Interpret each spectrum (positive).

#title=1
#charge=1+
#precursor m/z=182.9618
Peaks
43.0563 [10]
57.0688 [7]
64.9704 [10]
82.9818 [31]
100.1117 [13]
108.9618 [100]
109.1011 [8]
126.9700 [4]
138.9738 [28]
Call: Reads as inorganic or metal-containing ion. (p = 0.80). Retention 3048 s.

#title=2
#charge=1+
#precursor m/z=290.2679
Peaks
43.0551 [32] <C3H7+>
45.0347 [14] <C2H5O+>
56.0502 [59] <C3H6N+>
69.0705 [13] <C5H9+>
71.0881 [9]
74.0605 [47] <C3H8NO+>
85.1005 [27] <C6H13+>
89.0796 [19]
100.1105 [10]
118.0854 [25] <C5H12NO2+>
122.0808 [15] <C4H12NO3+>
154.0154 [18]
170.0803 [9]
173.0175 [20]
201.0153 [34]
242.2485 [88] <C15H32NO+ (loss of CH4O2)>
274.2086 [16]
290.2694 [100] <C16H36NO3+ (precursor)>
Call: C16H36NO3+; most likely C16H35NO3 as [M+H]+. No structure assigned. (p = 0.89). Retention 2997 s.
Candidates, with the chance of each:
hydroxyhexadecanoate, CCCCCCCCCCCCCCC(O)C(=O)O as [M+NH4]+: 7%
2-hydroxyethyl tetradecanoate, CCCCCCCCCCCCCC(=O)OCCO as [M+NH4]+: 3%
CC(C)(C)CC(COCC(O)CNCCO)C(C)(C)C as [M+H]+: 3%
other: 87%

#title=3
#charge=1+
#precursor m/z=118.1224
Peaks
44.0502 [28] <C2H6N+ (loss of C4H10O)>
45.0340 [12] <C2H5O+ (loss of C4H11N)>
46.0657 [4]
58.0655 [74] <C3H8N+ (loss of C3H8O)>
59.0734 [100]
72.0811 [23] <C4H10N+ (loss of C2H6O)>
74.0971 [15] <C4H12N+ (loss of C2H4O)>
100.1116 [21] <C6H14N+ (loss of H2O)>
103.0550 [2]
118.1216 [11] <C6H16NO+ (precursor)>
Call: [M+H]+ of C6H15NO, probably N,N-Diethylethanolamine, CCN(CC)CCO. (p = 0.80). Retention 3020 s.
Candidates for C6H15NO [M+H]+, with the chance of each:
N,N-Diethylethanolamine, CCN(CC)CCO: 80%
other: 20%

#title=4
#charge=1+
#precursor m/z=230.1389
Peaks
42.0337 [14] <C2H4N+>
44.0500 [7] <C2H6N+>
58.0656 [12] <C3H8N+>
59.0614 [10] <C2H7N2+>
66.0335 [8] <C4H4N+>
82.0652 [15] <C5H8N+>
124.0870 [41] <C6H10N3+>
149.0796 [13]
189.1131 [16] <C10H13N4+ (loss of C2H3N)>
208.9628 [7]
212.2336 [3]
230.1379 [100] <C12H16N5+ (precursor)>
Call: Ion formula probably C12H16N5+. (p = 0.55). Retention 3019 s.

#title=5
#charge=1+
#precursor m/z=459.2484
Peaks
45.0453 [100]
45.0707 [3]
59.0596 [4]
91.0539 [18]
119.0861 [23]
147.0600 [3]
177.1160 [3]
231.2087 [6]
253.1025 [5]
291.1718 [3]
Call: Fragments with one fitting formula: 119.0861 C9H11+, 91.0539 C7H7+. Often a marker: 91.0539 (benzyl or tropylium); isomers are possible. Retention 3000 s.

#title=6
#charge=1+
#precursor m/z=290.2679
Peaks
42.0333 [10] <C2H4N+>
56.0499 [18] <C3H6N+>
57.0696 [8] <C4H9+>
58.0662 [28] <C3H8N+>
71.0857 [7] <C5H11+>
82.9443 [16]
88.0744 [28] <C4H10NO+>
111.0527 [8]
118.0869 [14] <C5H12NO2+>
122.0817 [42] <C4H12NO3+>
135.0798 [19]
157.0248 [18]
168.1493 [15]
209.1368 [11]
228.2250 [5]
242.2443 [49]
272.2549 [6]
290.2683 [100] <C16H36NO3+ (precursor)>
Call: C16H36NO3+; most likely C16H35NO3 as [M+H]+. No structure assigned. (p = 0.77). Retention 3029 s.

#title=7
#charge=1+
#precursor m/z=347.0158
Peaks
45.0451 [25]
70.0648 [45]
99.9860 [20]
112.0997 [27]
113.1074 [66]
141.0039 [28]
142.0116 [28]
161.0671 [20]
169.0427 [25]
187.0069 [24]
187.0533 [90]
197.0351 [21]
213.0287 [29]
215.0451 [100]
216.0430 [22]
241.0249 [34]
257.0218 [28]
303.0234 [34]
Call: Fragments with one fitting formula: 113.1074 C6H13N2+, 70.0648 C4H8N+. Often a marker: 70.0648 (proline immonium); isomers are possible. Retention 3012 s.

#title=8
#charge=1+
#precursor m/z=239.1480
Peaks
45.0343 [100] <C2H5O+>
57.0701 [10] <C4H9+>
89.0599 [59] <C4H9O2+>
93.0684 [2]
123.1134 [4]
133.0815 [7]
136.0373 [4]
137.0563 [6]
177.1067 [3]
Call: Likely pentaethylene glycol, OCCOCCOCCOCCOCCO or a close isomer (C10H22O6, [M+H]+). (p = 0.79). Retention 3022 s.
Candidates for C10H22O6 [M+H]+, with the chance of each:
pentaethylene glycol, OCCOCCOCCOCCOCCO: 38%
other: 62%

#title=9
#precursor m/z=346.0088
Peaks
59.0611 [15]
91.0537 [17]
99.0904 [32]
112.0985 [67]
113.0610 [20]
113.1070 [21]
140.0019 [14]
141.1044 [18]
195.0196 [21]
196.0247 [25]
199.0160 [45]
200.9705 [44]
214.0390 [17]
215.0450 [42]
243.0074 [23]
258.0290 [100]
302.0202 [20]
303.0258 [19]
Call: Mass differences fit CO2 to 302.0202. Fragments with one fitting formula: 113.1070 C6H13N2+, 99.0904 C5H11N2+, 91.0537 C7H7+, 59.0611 C2H7N2+. Often a marker: 91.0537 (benzyl or tropylium); isomers are possible. Retention 3002 s.

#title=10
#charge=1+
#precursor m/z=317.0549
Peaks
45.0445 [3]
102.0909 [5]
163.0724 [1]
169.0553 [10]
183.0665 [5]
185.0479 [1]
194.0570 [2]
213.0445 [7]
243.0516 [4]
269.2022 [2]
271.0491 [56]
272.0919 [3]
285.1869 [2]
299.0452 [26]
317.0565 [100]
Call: Mass differences fit H2O to 299.0452, CH2O2 to 271.0491. Tentative formulas, best first: C10H13N4O6S+, score 0.39. Retention 3042 s.

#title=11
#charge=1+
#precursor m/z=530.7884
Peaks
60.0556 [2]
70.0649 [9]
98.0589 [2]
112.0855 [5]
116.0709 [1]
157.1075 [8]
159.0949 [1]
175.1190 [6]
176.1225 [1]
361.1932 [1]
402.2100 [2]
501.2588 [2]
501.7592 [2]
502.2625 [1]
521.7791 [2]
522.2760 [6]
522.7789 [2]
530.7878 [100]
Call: Fragments with one fitting formula: 116.0709 C5H10NO2+, 70.0649 C4H8N+. Often a marker: 70.0649 (proline immonium); isomers are possible. Retention 3046 s.

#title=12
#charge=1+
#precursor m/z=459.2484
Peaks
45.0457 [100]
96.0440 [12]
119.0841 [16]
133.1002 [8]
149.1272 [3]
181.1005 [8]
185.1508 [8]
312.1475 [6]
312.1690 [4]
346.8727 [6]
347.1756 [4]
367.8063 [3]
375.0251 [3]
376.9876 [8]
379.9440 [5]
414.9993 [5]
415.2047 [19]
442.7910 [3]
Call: Tentative formulas, best first: C26H36KN4O+, score 0.68. The first would be C26H36N4O as [M+K]+. Under C26H36KN4O+: fragments: 347.1756 C22H28KO+, 312.1475 C16H23KN3O+, 181.1005 C14H13+, 133.1002 C10H13+, 119.0841 C9H11+, 96.0440 C5H6NO+. Retention 3036 s.

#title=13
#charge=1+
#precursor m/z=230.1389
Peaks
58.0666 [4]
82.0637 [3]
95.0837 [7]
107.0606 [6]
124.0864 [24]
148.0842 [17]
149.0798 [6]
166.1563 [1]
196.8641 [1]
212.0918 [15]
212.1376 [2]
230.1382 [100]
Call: Ion formula C12H16N5+; adduct and structure open. A better scan would help confirm this. Retention 2984 s.

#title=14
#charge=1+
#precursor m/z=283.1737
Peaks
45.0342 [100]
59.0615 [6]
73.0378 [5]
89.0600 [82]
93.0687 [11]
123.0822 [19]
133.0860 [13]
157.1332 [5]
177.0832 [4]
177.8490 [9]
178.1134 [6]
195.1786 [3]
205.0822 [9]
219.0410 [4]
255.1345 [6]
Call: Tentative formulas, best first: C12H27O7+, score 0.68. The first would be C12H26O7 as [M+H]+. Under C12H27O7+: main product ions: 133.0860 C6H13O3+, 93.0687 C7H9+, 89.0600 C4H9O2+, 45.0342 C2H5O+. Retention 3050 s.

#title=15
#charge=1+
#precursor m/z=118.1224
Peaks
42.0340 [3]
44.0502 [34] <C2H6N+ (loss of C4H10O)>
45.0343 [13] <C2H5O+ (loss of C4H11N)>
58.0655 [85] <C3H8N+ (loss of C3H8O)>
59.0734 [100]
72.0811 [23] <C4H10N+ (loss of C2H6O)>
74.0966 [6] <C4H12N+ (loss of C2H4O)>
100.1135 [8]
118.1229 [9] <C6H16NO+ (precursor)>
Call: [M+H]+ of C6H15NO, probably N,N-Diethylethanolamine, CCN(CC)CCO. Likely class: Organonitrogen compounds. (p = 0.80). Retention 2988 s.
Candidates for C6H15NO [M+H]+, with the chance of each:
N,N-Diethylethanolamine, CCN(CC)CCO: 80%
other: 20%

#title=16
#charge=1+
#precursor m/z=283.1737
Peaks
45.0344 [100] <C2H5O+>
45.0611 [2]
73.0667 [4]
87.0427 [3]
89.0598 [21] <C4H9O2+>
91.0531 [3]
101.0583 [3]
123.0789 [9]
133.0850 [9] <C6H13O3+>
137.0942 [11]
141.9928 [5]
176.1065 [3]
177.0866 [12]
178.0821 [7]
179.1057 [4]
179.1551 [8]
193.1165 [9]
Call: Tentatively Hexaethylene glycol, OCCOCCOCCOCCOCCOCCO (C12H26O7, [M+H]+). Likely class: Organooxygen compounds. (p = 0.66). Retention 3016 s.
Candidates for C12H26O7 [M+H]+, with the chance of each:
Hexaethylene glycol, OCCOCCOCCOCCOCCOCCO: 66%
other: 34%

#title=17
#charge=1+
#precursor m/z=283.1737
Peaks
43.0175 [8] <C2H3O+>
43.0535 [6] <C3H7+>
45.0339 [100] <C2H5O+>
69.0699 [21] <C5H9+>
89.0607 [37] <C4H9O2+>
109.1001 [11] <C8H13+>
128.0659 [3]
131.0656 [8]
177.0865 [33]
185.1471 [2]
201.0636 [7]
238.2133 [4]
Call: Tentatively Hexaethylene glycol, OCCOCCOCCOCCOCCOCCO (C12H26O7, [M+H]+). Likely class: Organooxygen compounds. (p = 0.66). Retention 2983 s.
Candidates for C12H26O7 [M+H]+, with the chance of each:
Hexaethylene glycol, OCCOCCOCCOCCOCCOCCO: 66%
other: 34%

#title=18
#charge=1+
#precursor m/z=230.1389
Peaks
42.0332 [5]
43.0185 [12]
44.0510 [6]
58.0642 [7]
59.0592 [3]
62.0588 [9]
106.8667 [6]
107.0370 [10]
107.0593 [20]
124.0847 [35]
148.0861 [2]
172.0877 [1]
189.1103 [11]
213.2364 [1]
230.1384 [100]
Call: Ion formula probably C12H16N5+. A better scan would help confirm this. Retention 3055 s.

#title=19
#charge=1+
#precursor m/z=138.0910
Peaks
41.0385 [2]
43.0186 [3] <C2H3O+ (loss of C6H9N)>
67.0552 [15] <C5H7+ (loss of C3H5NO)>
79.0522 [2]
80.0614 [12]
83.0573 [17]
93.0698 [10] <C7H9+ (loss of CH3NO)>
94.0639 [8] <C6H8N+ (loss of C2H4O)>
95.0727 [20]
96.0798 [5] <C6H10N+ (loss of C2H2O)>
106.0646 [15] <C7H8N+ (loss of CH4O)>
110.0943 [5]
121.0882 [54]
138.0912 [100] <C8H12NO+ (precursor)>
Call: C8H12NO+; most likely C8H11NO as [M+H]+. No structure assigned. (p = 0.71). Retention 3059 s.
Candidates, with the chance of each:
2,4,6-Trimethylpyridine 1-oxide, Cc1cc(C)[n+]([O-])c(C)c1 as [M+H]+: 25%
1-hydroxy-2,4,5-trimethylpyridin-1-ium, Cc1cc(C)[n+](O)cc1C as [M]+: 13%
1-hydroxy-2,3,6-trimethylpyridin-1-ium, Cc1ccc(C)[n+](O)c1C as [M]+: 9%
1-hydroxy-2,3,4-trimethylpyridin-1-ium, Cc1cc[n+](O)c(C)c1C as [M]+: 7%
2,3,5-trimethyl-1-oxidopyridin-1-ium, Cc1cc(C)c(C)[n+]([O-])c1 as [M+H]+: 4%
other: 42%

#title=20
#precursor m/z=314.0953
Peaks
71.0566 [2]
81.0175 [2] <CH5O4+>
124.0840 [4] <C4H11N3Na+>
135.0893 [3] <C6H12N2Na+>
136.0340 [10]
137.1072 [3] <C8H13N2+>
138.0540 [3] <C7H8NO2+>
181.0593 [9]
182.0383 [10]
210.8817 [3]
212.0995 [5] <C7H15N3NaO3+>
218.9866 [5]
225.0850 [5]
232.1298 [6]
254.8652 [3]
255.0755 [3]
256.0891 [13] <C8H15N3NaO5+ (loss of C2H2O2)>
314.0947 [100] <C10H17N3NaO7+ (precursor)>
Call: Ion formula probably C10H17N3NaO7+. A better scan would help confirm this. (p = 0.72). Retention 3006 s.

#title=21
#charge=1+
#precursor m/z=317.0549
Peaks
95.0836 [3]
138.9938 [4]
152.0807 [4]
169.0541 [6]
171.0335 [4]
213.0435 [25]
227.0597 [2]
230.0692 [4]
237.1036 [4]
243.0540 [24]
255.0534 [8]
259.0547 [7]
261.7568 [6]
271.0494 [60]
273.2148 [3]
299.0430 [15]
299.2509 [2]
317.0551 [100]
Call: Mass differences fit CH2O2 to 271.0494, C2H2O3 to 243.0540. Tentative formulas, best first: C10H13N4O6S+, score 0.27. Retention 3010 s.

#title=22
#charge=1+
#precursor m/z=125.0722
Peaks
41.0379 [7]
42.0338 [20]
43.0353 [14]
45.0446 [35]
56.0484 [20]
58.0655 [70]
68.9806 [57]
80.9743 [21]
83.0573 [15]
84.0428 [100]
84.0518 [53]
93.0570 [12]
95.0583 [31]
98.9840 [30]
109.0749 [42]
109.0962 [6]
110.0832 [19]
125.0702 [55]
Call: Fragments with one fitting formula: 58.0655 C3H8N+, 42.0338 C2H4N+, 41.0379 C3H5+. Retention 3039 s.

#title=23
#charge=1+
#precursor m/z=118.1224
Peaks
44.0503 [43] <C2H6N+ (loss of C4H10O)>
45.0343 [17] <C2H5O+ (loss of C4H11N)>
46.0665 [4]
58.0655 [84] <C3H8N+ (loss of C3H8O)>
59.0735 [100]
72.0812 [26] <C4H10N+ (loss of C2H6O)>
74.0594 [5] <C3H8NO+ (loss of C3H8)>
74.0966 [4] <C4H12N+ (loss of C2H4O)>
90.0934 [2]
100.1117 [23] <C6H14N+ (loss of H2O)>
118.1223 [14] <C6H16NO+ (precursor)>
Call: [M+H]+ of C6H15NO, probably N,N-Diethylethanolamine, CCN(CC)CCO. Likely class: Organonitrogen compounds. (p = 0.80). Retention 3053 s.
Candidates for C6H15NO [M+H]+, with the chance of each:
N,N-Diethylethanolamine, CCN(CC)CCO: 80%
other: 20%

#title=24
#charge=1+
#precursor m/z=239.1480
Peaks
45.0344 [100] <C2H5O+>
55.0174 [12] <C3H3O+>
89.0600 [42] <C4H9O2+>
91.0532 [9] <C7H7+>
97.0988 [4]
197.1509 [2]
Call: Tentatively pentaethylene glycol, OCCOCCOCCOCCOCCO (C10H22O6, [M+H]+). A better scan would help confirm this. (p = 0.61). Retention 2990 s.
Candidates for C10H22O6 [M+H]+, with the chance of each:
pentaethylene glycol, OCCOCCOCCOCCOCCO: 61%
other: 39%

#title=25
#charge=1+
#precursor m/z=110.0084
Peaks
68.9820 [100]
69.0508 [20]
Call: Reads as inorganic or metal-containing ion. A better scan would help confirm this. (p = 0.70). Retention 2995 s.

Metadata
Source: Homo sapiens
MS platform: 6545 Q-TOF LC/MS
Project: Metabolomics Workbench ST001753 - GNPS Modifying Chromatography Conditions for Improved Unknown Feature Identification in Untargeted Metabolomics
Tags: GNPS
Repository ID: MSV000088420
